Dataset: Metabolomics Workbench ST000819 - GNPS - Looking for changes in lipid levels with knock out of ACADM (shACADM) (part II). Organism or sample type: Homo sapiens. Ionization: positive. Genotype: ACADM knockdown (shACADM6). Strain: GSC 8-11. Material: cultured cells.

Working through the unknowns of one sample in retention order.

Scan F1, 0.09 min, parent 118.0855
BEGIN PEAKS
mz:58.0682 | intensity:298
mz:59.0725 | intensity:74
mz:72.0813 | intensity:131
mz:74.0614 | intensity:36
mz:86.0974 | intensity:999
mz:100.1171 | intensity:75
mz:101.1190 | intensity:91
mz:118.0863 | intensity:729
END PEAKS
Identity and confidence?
Composition C5H12NO2+; not identified further.

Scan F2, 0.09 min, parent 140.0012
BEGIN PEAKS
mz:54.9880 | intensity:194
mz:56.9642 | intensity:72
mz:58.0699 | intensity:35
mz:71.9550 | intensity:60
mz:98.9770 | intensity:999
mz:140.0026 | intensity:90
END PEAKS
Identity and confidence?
Reads as inorganic or metal-containing ion.

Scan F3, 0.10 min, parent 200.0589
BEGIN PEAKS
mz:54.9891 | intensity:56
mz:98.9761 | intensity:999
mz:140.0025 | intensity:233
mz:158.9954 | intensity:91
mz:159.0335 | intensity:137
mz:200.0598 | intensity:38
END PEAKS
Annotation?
Probably not a sample metabolite as such: calcium adduct ion, CaC7H14NO3+.

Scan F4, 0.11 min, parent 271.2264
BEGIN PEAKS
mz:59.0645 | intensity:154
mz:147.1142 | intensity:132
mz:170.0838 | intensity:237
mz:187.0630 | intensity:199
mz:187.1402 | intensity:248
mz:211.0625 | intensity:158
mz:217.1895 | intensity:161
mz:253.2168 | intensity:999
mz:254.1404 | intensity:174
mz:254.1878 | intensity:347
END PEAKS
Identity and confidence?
Ion formula probably C16H31O3+.

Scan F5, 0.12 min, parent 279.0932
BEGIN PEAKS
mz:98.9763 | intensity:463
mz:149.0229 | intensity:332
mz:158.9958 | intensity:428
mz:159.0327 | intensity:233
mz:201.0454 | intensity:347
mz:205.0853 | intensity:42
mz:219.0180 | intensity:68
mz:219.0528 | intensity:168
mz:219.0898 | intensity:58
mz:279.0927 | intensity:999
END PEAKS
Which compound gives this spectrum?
Composition C18H16OP+; not identified further. Much of the strong signal is not assigned to this ion.

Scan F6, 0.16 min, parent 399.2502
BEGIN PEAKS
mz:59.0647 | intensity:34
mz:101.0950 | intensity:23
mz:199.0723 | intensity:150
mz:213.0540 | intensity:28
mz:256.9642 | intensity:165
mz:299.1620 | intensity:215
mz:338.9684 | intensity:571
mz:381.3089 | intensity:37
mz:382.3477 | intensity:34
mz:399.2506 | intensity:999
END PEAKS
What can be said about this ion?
Ion formula probably C18H40O7P+.

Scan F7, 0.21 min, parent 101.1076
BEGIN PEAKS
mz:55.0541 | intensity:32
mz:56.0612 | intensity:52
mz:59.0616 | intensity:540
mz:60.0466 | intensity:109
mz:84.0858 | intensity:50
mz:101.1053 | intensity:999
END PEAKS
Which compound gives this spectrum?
Precursor loses C3H6 to 59.0616. Small ions: 55.0541 C4H7+.

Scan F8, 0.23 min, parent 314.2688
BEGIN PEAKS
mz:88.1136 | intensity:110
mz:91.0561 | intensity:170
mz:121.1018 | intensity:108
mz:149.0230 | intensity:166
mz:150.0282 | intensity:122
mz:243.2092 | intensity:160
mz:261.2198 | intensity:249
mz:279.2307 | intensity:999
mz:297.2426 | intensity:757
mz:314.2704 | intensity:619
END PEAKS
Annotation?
Formula candidates: C18H36NO3+, score 0.94. Top candidate: [M+H]+ of C18H35NO3. Under C18H36NO3+: assigned ions: 297.2426 C18H33O3+, 279.2307 C18H31O2+, 261.2198 C18H29O+, 121.1018 C9H13+. Precursor loses NH3 to 297.2426, H2O + NH3 to 279.2307.

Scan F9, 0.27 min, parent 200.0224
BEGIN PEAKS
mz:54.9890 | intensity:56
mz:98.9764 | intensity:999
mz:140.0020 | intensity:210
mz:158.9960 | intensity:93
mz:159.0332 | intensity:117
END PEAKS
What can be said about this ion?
Probably not a sample metabolite as such: calcium adduct ion, CaC6H10NO4+.

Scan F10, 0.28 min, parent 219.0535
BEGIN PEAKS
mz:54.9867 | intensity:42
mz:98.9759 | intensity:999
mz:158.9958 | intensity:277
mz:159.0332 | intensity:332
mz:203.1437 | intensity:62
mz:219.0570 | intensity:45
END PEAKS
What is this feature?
Reads as metal adduct ion.

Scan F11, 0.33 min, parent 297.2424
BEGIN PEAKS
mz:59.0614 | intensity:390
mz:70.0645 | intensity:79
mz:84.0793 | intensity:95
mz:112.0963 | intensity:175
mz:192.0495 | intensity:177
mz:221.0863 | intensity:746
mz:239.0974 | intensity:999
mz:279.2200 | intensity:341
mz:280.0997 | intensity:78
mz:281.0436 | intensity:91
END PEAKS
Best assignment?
Small ions: 70.0645 C4H8N+, 59.0614 C2H7N2+.

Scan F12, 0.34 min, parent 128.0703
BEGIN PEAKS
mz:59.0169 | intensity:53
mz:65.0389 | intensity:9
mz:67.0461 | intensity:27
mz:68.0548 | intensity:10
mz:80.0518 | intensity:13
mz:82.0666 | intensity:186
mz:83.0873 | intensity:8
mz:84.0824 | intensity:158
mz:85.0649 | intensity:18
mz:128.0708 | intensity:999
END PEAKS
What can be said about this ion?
Ion formula probably C6H10NO2+. May be an in-source fragment.

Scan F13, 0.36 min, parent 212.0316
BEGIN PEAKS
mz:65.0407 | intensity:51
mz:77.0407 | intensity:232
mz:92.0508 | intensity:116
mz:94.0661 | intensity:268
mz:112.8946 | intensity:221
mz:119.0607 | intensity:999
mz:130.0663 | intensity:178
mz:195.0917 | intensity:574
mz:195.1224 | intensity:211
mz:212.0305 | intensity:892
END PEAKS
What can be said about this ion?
Ion formula probably C7H11KNO4+. Another ion of the same compound would help confirm this.

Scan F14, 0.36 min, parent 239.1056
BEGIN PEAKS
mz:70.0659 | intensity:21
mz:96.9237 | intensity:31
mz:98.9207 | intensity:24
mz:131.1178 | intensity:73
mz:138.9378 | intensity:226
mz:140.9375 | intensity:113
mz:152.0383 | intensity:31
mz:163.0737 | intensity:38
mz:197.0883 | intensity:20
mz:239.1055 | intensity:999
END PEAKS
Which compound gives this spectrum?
Composition C8H19N2O4S+; not identified further.

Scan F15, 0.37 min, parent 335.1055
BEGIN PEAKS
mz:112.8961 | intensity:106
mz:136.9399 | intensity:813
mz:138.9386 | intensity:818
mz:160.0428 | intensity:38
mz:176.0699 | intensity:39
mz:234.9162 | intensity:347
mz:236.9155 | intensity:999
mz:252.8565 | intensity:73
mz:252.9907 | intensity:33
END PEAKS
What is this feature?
Ion formula probably C16H19N2O4S+. Much of the strong signal is not assigned to this ion.

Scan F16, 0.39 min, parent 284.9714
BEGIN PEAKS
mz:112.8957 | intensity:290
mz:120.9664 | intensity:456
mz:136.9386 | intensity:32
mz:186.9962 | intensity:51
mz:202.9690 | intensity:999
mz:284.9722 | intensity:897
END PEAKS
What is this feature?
Reads as inorganic or metal-containing ion.

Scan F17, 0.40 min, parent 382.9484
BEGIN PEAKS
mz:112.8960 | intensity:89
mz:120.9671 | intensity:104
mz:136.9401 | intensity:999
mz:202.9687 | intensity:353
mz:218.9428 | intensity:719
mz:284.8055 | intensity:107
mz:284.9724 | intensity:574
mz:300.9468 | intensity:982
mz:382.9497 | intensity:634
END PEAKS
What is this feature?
Reads as inorganic or metal-containing ion.

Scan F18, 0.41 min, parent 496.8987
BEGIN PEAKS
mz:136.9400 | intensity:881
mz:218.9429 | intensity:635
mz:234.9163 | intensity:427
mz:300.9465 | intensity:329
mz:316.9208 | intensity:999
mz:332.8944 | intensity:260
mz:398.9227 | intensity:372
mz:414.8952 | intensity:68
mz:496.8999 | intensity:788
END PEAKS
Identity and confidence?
Reads as inorganic or metal-containing ion.

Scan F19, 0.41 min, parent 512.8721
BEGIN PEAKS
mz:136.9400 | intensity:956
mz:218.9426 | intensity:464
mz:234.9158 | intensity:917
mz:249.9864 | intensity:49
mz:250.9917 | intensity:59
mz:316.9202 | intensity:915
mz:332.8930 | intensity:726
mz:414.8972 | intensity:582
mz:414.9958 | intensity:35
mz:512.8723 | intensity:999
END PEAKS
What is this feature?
Reads as inorganic or metal-containing ion.

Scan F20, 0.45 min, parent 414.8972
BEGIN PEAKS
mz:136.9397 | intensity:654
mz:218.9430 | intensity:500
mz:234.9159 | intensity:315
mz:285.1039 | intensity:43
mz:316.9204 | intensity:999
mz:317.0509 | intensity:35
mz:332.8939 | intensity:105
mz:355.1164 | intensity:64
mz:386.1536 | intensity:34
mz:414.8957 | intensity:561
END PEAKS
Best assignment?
Reads as inorganic or metal-containing ion.

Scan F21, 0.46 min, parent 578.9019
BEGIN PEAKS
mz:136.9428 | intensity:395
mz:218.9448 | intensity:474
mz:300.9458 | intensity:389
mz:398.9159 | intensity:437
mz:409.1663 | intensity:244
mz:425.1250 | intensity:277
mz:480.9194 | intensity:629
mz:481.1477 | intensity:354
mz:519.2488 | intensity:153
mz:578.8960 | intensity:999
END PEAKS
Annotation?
Reads as inorganic or metal-containing ion.

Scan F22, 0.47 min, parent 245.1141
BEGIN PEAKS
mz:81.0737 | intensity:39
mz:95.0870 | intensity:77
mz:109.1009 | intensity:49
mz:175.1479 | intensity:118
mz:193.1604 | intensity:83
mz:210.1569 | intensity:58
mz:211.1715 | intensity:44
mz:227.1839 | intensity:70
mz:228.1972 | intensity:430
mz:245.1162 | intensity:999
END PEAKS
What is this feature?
Small ions: 109.1009 C8H13+.

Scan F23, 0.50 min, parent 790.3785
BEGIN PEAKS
mz:105.0704 | intensity:52 | ann:C8H9+
mz:267.1231 | intensity:72 | ann:C14H19O5+
mz:387.1812 | intensity:999 | ann:C22H27O6+
mz:404.2072 | intensity:660 | ann:C22H30NO6+
mz:790.3799 | intensity:357 | ann:precursor
END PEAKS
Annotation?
Likely formula C22H26O6 ([2M+NH4]+, ion C44H56NO12+). Another ion of the same compound would help confirm this.

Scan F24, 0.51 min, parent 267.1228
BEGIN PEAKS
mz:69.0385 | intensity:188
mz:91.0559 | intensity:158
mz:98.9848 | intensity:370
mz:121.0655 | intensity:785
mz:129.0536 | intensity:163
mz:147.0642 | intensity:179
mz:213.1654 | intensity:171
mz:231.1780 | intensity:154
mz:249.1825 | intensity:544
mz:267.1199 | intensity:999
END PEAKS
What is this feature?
Precursor loses C6H10O4 to 121.0655. Small ions: 121.0655 C8H9O+.

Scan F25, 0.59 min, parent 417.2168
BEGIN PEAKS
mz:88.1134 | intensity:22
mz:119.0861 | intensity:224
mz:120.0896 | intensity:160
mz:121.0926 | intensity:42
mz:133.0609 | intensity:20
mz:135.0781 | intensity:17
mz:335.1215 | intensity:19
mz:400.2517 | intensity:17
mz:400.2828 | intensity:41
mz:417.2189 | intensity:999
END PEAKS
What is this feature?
Formula candidates: C26H29N2O3+, score 0.36. Small ions: 119.0861 C9H11+.

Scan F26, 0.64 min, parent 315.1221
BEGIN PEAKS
mz:88.1146 | intensity:34
mz:105.0347 | intensity:138
mz:149.0595 | intensity:999 | ann:C9H9O2+ (C9H10O3 lost)
mz:171.0821 | intensity:30
mz:187.1124 | intensity:162 | ann:C13H15O+ (C5H4O4 lost)
mz:199.1112 | intensity:43 | ann:C14H15O+ (C4H4O4 lost)
mz:213.1303 | intensity:45
mz:280.2359 | intensity:41
mz:298.2439 | intensity:37
mz:315.1262 | intensity:153 | ann:precursor
END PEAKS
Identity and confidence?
[M+H]+ of C18H18O5; best candidate, uncertain: Diethylene glycol dibenzoate, O=C(OCCOCCOC(=O)c1ccccc1)c1ccccc1. This scan alone may not settle the call.
Chance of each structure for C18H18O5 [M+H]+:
Diethylene glycol dibenzoate, O=C(OCCOCCOC(=O)c1ccccc1)c1ccccc1: 61%
something else: 39%

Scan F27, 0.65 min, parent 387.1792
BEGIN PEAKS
mz:93.0700 | intensity:22
mz:105.0707 | intensity:730 | ann:C8H9+
mz:119.0493 | intensity:29 | ann:C8H7O+
mz:121.0652 | intensity:118 | ann:C8H9O+
mz:147.0659 | intensity:31 | ann:C6H11O4+
mz:267.1240 | intensity:55 | ann:C14H19O5+ (C8H8O lost)
mz:281.1020 | intensity:34 | ann:C14H17O6+ (C8H10 lost)
mz:331.1287 | intensity:39
mz:387.1819 | intensity:999 | ann:precursor
END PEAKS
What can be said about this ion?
Likely formula C22H26O6 ([M+H]+, ion C22H27O6+).
Chance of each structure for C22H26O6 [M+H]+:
Cc1ccc(C2OC3COC(c4ccc(C)cc4)OC3C(C(O)CO)O2)cc1: 51%
Cc1ccc(C2OCC(C(O)C(O)C3COC(c4ccc(C)cc4)O3)O2)cc1: 5%
something else: 44%

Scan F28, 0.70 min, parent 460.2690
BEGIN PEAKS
mz:119.0857 | intensity:320 | ann:C9H11+
mz:135.0807 | intensity:96 | ann:C9H11O+
mz:281.1373 | intensity:62 | ann:C15H21O5+ (C11H17NO lost)
mz:415.2122 | intensity:555 | ann:C24H31O6+ (C2H7N lost)
mz:443.2042 | intensity:23
mz:460.2699 | intensity:999 | ann:precursor
END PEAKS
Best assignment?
Ion formula probably C26H38NO6+.

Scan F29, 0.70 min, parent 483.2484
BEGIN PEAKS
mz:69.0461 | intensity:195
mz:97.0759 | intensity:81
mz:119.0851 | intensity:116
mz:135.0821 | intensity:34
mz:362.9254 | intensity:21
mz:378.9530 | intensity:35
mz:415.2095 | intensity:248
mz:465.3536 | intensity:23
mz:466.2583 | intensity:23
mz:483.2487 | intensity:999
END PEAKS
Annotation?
Small ions: 119.0851 C9H11+, 97.0759 C5H9N2+.

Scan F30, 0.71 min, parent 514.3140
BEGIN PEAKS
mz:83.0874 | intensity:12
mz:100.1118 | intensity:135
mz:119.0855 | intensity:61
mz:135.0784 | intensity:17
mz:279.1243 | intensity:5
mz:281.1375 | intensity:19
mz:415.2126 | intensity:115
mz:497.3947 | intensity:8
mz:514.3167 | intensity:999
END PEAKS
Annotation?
Formula candidates: C28H45NNaO6+, score 0.14. Small ions: 119.0855 C9H11+, 100.1118 C6H14N+.

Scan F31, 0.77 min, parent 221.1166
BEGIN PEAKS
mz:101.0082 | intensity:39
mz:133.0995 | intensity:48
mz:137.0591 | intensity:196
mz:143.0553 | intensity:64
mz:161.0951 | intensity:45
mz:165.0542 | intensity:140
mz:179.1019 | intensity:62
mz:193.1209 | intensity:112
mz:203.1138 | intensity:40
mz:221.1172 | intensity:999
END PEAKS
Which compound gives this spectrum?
Composition C13H17O3+; not identified further. This scan alone may not settle the call.

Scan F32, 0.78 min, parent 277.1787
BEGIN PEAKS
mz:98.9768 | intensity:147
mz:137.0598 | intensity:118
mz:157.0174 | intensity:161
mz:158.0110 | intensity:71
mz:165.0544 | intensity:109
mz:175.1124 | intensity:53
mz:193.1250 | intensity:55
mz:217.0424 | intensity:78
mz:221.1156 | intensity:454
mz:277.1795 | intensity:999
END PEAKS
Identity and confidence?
Composition C17H25O3+; not identified further. This scan alone may not settle the call.

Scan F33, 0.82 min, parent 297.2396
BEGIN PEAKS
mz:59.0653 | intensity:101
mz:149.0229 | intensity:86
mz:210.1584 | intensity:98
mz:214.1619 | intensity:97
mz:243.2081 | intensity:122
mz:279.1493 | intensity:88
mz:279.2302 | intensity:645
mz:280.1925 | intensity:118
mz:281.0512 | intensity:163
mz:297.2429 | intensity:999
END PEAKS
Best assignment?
Precursor loses H2O to 279.2302, 3 H2O to 243.2081.

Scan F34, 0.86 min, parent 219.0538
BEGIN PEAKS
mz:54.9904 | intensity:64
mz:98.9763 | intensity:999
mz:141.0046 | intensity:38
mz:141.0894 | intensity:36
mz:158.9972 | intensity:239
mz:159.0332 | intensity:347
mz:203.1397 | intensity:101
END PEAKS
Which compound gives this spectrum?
Reads as metal adduct ion.
